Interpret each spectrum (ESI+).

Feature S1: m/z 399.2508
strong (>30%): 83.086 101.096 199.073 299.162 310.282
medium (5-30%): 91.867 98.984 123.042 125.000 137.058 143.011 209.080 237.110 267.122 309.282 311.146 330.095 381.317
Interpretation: The ion is C18H40O7P+. Likely class: Organic phosphoric acids and derivatives. A better scan would help confirm this. Estimated probability 0.98. tR 12.1 min.
Assigned peaks: 299.162 = C12H28O6P+ | 199.073 = C6H16O5P+ | 143.011 = C2H8O5P+ | 125.000 = C2H6O4P+ | 101.096 = C6H13O+ | 98.984 = H4O4P+ | 83.086 = C6H11+

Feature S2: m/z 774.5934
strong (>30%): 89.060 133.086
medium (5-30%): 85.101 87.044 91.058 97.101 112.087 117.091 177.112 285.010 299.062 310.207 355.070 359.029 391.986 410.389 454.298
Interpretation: Likely formula C39H80O13 ([M+NH4]+, ion C39H84NO13+). Likely class: Organooxygen compounds. A better scan would help confirm this. Estimated probability 0.90. tR 11.5 min.
Structure candidates for C39H80O13 [M+NH4]+, most likely first: CCCCCCCCCCCCCCCOCCOCCOCCOCCOCCOCCOCCOCCOCCOCCOCCOCCO, p=39% | not listed, p=61%
Assigned peaks: 299.062 = C9H15O11+ | 177.112 = C8H17O4+ | 133.086 = C6H13O3+ | 117.091 = C6H13O2+ | 97.101 = C7H13+ | 89.060 = C4H9O2+ | 87.044 = C4H7O2+ | 85.101 = C6H13+

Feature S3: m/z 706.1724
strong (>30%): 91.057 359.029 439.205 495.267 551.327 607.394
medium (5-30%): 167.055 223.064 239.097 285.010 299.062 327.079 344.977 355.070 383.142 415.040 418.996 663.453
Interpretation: Reads as siloxane background ion. A better scan would help confirm this. Estimated probability 0.93. tR 11.0 min.

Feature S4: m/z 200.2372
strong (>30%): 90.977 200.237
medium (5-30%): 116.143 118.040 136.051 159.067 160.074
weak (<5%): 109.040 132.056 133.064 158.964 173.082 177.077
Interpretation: Unassigned. tR 12.8 min.

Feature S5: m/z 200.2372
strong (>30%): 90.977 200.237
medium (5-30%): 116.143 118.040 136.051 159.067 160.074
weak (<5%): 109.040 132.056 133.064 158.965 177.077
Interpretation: No annotation. tR 12.5 min.

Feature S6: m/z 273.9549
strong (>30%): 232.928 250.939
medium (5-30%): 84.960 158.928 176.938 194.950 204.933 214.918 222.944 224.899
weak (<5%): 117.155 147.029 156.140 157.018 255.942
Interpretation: Reads as inorganic or metal-containing ion. Estimated probability 0.80. tR 13.7 min.

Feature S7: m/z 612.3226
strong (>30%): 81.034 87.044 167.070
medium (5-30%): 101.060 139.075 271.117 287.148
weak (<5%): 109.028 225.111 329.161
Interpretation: Likely formula C27H46O14 ([M+NH4]+, ion C27H50NO14+). Estimated probability 0.83. tR 9.7 min.
Assigned peaks: 287.148 = C14H23O6+ | 271.117 = C13H19O6+ | 167.070 = C9H11O3+ | 139.075 = C8H11O2+ | 101.060 = C5H9O2+ | 87.044 = C4H7O2+ | 81.034 = C5H5O+

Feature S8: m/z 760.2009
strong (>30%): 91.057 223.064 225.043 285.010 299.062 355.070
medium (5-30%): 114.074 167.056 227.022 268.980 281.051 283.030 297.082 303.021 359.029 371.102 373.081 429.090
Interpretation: Reads as siloxane background ion. Estimated probability 0.95. tR 11.0 min.

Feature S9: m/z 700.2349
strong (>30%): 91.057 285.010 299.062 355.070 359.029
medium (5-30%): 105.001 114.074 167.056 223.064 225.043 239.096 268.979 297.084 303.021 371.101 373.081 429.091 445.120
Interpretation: Reads as siloxane background ion. Estimated probability 0.95. tR 11.1 min.

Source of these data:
Acquired on: Q Exactive
Run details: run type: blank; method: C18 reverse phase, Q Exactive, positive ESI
Study: Lab ETNP 2017 and 2018
Accession: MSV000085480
